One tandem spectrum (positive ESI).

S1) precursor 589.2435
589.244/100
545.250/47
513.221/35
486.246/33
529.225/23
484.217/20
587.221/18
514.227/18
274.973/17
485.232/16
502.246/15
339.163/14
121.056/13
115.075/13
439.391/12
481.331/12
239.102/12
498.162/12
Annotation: Precursor loses C2H4O2 to 529.225. Formula: undetermined. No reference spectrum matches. Elutes at 496 s.

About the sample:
Species: Porites
Acquired on: maXis
Study design: Coral (Porites) samples were collected to allow 3D visualization of the coral metabolome.
Sample: material: coral tissue
Data set: 3D Coral Metabolomics
